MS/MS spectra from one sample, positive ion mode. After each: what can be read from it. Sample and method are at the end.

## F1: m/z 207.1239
60-100%: m/z 115.964,165.114 [C8H13N4+ (loss of C2H2O)]
25-60%: m/z 133.975,148.087 [C8H10N3+ (loss of C2H5NO)],166.097 [C8H12N3O+ (loss of C2H3N)],147.117,207.124 [precursor]
5-25%: m/z 83.061 [C4H7N2+],124.087 [C6H10N3+ (loss of C4H5NO)],184.002,189.127,116.972,171.117,84.045 [C4H6NO+],165.991,156.990
What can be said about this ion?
Composition C10H15N4O+; not identified further. Elutes at 470 s.

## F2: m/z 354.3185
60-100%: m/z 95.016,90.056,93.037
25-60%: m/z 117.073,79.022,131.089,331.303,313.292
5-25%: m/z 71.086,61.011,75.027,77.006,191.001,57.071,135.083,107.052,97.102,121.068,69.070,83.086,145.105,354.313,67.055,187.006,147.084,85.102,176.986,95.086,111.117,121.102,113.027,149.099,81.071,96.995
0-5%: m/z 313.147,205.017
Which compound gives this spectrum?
Fragments with one fitting formula: 121.102 C9H13+, 111.117 C8H15+, 97.102 C7H13+, 95.086 C7H11+, 90.056 C3H8NO2+, 85.102 C6H13+, 83.086 C6H11+, 71.086 C5H11+, 69.070 C5H9+, 67.055 C5H7+. Elutes at 460 s.

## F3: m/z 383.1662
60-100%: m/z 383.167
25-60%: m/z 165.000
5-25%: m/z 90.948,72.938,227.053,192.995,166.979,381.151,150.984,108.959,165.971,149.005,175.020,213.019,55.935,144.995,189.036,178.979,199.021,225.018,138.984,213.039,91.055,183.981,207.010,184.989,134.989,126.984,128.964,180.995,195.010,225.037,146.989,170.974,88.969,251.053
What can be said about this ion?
Reads as iron adduct ion (FeC14H35N2O4S+). Elutes at 463 s.

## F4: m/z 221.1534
60-100%: m/z 221.154 [precursor]
25-60%: m/z 161.132 [C12H17+ (loss of C2H4O2)],156.970,203.143 [C14H19O+ (loss of H2O)]
5-25%: m/z 185.132 [C14H17+ (loss of 2 H2O)],119.086 [C9H11+],121.101 [C9H13+],93.070 [C7H9+],175.148 [C13H19+ (loss of CH2O2)],81.070 [C6H9+],107.086 [C8H11+],138.959,105.070 [C8H9+],79.055 [C6H7+]
0-5%: m/z 95.086 [C7H11+],91.055 [C7H7+],159.117 [C12H15+ (loss of C2H6O2)],67.055 [C5H7+],175.112 [C12H15O+ (loss of C2H6O)],133.101 [C10H13+ (loss of C4H8O2)],121.065 [C8H9O+],113.964,143.086 [C11H11+ (loss of C3H10O2)],72.938,90.948,161.096 [C11H13O+ (loss of C3H8O)],165.090 [C10H13O2+ (loss of C4H8)],147.117 [C11H15+ (loss of C3H6O2)],129.070,134.012,174.980,85.066 [C5H9O+]
Identity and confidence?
Likely formula C14H20O2 ([M+H]+, ion C14H21O2+). Elutes at 469 s.
Candidates for C14H20O2 [M+H]+, with the chance of each: C=C1CCCC2(C)CC3OC(=O)CC3CC12 13%; none of these 87%

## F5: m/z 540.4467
60-100%: m/z 89.060,133.086
25-60%: m/z 327.201 [C14H31O8+]
5-25%: m/z 177.111
Best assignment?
[M+NH4]+ of C28H58O8; a weak lead is CCCCCCCCCCCCCCOCCOCCOCCOCCOCCOCCOCCO or something close to it. Class: Organooxygen compounds. Elutes at 466 s.
Candidates for C28H58O8 [M+NH4]+, with the chance of each: CCCCCCCCCCCCCCOCCOCCOCCOCCOCCOCCOCCO 61%; none of these 39%

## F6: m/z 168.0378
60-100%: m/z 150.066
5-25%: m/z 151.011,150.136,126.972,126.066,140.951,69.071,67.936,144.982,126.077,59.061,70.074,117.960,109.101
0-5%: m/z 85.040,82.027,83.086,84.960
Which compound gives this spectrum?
Precursor loses NH3 to 151.011. Fragments with one fitting formula: 59.061 C2H7N2+. Elutes at 472 s.

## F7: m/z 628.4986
60-100%: m/z 89.060 [C4H9O2+],133.086 [C6H13O3+]
5-25%: m/z 177.112 [C8H17O4+],415.253 [C18H39O10+],87.045 [C4H7O2+]
0-5%: m/z 107.071 [C4H11O3+]
Best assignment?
[M+NH4]+ of C32H66O10; a weak lead is CCCCCCCCCCCCCCOCCOCCOCCOCCOCCOCCOCCOCCOCCO or something close to it. Class: Organooxygen compounds. Elutes at 462 s.
Candidates for C32H66O10 [M+NH4]+, with the chance of each: CCCCCCCCCCCCCCOCCOCCOCCOCCOCCOCCOCCOCCOCCO 66%; none of these 34%

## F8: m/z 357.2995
60-100%: m/z 121.101 [C9H13+],135.117 [C10H15+],247.242 [C18H31+],95.086 [C7H11+],81.070 [C6H9+],83.086 [C6H11+],265.252 [C18H33O+ (loss of C3H8O3)],69.071 [C5H9+]
25-60%: m/z 339.289 [C21H39O3+ (loss of H2O)],97.102 [C7H13+],57.071 [C4H9+],109.101 [C8H13+],107.086 [C8H11+],149.132 [C11H17+],67.055 [C5H7+],71.086 [C5H11+],93.070 [C7H9+],97.065 [C6H9O+]
5-25%: m/z 111.117 [C8H15+],79.055 [C6H7+],85.102 [C6H13+],163.148 [C12H19+],55.055 [C4H7+],123.117 [C9H15+],111.081 [C7H11O+],57.034 [C3H5O+],151.148 [C11H19+],125.133 [C9H17+],283.262,137.133 [C10H17+],177.163 [C13H21+],165.164 [C12H21+],167.143 [C11H19O+],191.180 [C14H23+],139.112 [C9H15O+],125.097 [C8H13O+]
Identity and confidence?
Tentatively the lipid MG 18:1 (C21H40O4, [M+H]+). Elutes at 468 s.

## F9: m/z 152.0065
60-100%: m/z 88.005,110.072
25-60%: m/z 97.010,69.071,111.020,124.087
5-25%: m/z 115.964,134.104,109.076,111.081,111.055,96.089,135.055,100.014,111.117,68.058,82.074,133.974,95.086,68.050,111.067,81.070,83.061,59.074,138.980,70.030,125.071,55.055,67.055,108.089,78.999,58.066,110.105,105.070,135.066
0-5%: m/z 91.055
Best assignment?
Ion formula probably C3H3N3NaO3+. Another ion of the same compound would help confirm this. Much of the strong signal is not assigned to this ion. Elutes at 472 s.

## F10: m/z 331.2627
60-100%: m/z 331.263 [precursor]
25-60%: m/z 81.070 [C6H9+]
5-25%: m/z 95.086 [C7H11+],121.101 [C9H13+],133.101 [C10H13+],161.132 [C12H17+],109.101 [C8H13+],119.086 [C9H11+],147.117 [C11H15+],67.055 [C5H7+],135.117 [C10H15+],175.148 [C13H19+],105.070 [C8H9+],107.086 [C8H11+],93.070 [C7H9+],91.055 [C7H7+],149.132 [C11H17+],189.164 [C14H21+],123.117 [C9H15+],203.179 [C15H23+],79.055 [C6H7+],145.101 [C11H13+],131.086 [C10H11+],249.185 [C16H25O2+ (loss of C6H10)],159.117 [C12H15+],235.169 [C15H23O2+ (loss of C7H12)],173.132 [C13H17+],69.071 [C5H9+],83.086 [C6H11+]
0-5%: m/z 187.148 [C14H19+],163.148 [C12H19+],221.154 [C14H21O2+],247.169 [C16H23O2+ (loss of C6H12)],209.153 [C13H21O2+],261.185 [C17H25O2+ (loss of C5H10)],285.222 [C20H29O+ (loss of C2H6O)]
Identity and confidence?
Tentatively the lipid FA 22:4;O (C22H36O3, [M+H-H2O]+). Elutes at 476 s.

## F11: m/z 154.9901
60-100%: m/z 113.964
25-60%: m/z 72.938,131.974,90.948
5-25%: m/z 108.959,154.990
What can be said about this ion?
Reads as inorganic or metal-containing ion. Elutes at 478 s.

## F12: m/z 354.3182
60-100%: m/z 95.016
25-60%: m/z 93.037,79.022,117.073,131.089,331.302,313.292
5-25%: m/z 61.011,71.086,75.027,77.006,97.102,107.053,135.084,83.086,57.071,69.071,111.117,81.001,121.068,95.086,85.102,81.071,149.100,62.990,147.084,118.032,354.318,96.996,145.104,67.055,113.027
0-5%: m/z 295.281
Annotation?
Fragments with one fitting formula: 111.117 C8H15+, 97.102 C7H13+, 95.086 C7H11+, 85.102 C6H13+, 81.071 C6H9+, 71.086 C5H11+, 69.071 C5H9+. Elutes at 480 s.

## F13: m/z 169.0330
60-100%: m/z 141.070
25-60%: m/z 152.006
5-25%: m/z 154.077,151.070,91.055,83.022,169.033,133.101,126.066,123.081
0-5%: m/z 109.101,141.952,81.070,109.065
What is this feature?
Ion formula probably C3H6N4NaO3+. Elutes at 463 s.

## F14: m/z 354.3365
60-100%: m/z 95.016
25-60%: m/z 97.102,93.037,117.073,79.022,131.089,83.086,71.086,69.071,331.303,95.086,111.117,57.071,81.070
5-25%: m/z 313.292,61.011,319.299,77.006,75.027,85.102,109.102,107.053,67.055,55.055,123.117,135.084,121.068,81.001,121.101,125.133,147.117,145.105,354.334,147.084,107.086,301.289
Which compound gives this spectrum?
Ion formula probably C22H44NO2+. Much of the strong signal is not assigned to this ion. Elutes at 477 s.

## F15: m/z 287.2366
60-100%: m/z 287.237 [precursor]
25-60%: m/z 269.226 [C20H29+ (loss of H2O)],105.070 [C8H9+],131.086 [C10H11+]
5-25%: m/z 117.070 [C9H9+],157.101 [C12H13+],171.117 [C13H15+],71.086 [C5H11+],145.101 [C11H13+],185.132 [C14H17+],203.179 [C15H23+ (loss of C5H8O)],243.210 [C18H27+ (loss of C2H4O)],133.101 [C10H13+],57.071 [C4H9+],161.096 [C11H13O+],147.117 [C11H15+],85.102 [C6H13+],213.164 [C16H21+ (loss of C4H10O)],173.132 [C13H17+],199.148 [C15H19+ (loss of C5H12O)],187.148 [C14H19+],91.055 [C7H7+],119.086 [C9H11+],175.112 [C12H15O+],129.070 [C10H9+],159.117 [C12H15+],121.101 [C9H13+]
0-5%: m/z 81.070 [C6H9+],161.132 [C12H17+],143.086 [C11H11+],95.086 [C7H11+],189.164 [C14H21+ (loss of C6H10O)],227.180 [C17H23+ (loss of C3H8O)],67.055 [C5H7+],215.180 [C16H23+ (loss of C4H8O)],135.117 [C10H15+]
What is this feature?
Likely formula C20H32O2 ([M+H-H2O]+, ion C20H31O+). Elutes at 469 s.

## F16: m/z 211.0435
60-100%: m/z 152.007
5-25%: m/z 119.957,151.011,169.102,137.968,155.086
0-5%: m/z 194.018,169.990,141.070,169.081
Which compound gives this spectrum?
Candidate ion formulas, none certain: C6H16BrN2O+, score 0.09. Elutes at 465 s.

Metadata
Species: Mus musculus
Instrument: Q Exactive
Preparation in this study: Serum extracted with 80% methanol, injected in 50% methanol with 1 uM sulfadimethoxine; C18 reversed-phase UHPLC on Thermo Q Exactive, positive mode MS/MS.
This injection: extract: 80% methanol; treatment: LCMV infection (lymphocytic choriomeningitis virus); method: C18 RP UHPLC, Q Exactive, positive mode; material: blood serum
Study: Lab Serum Samples 11122019
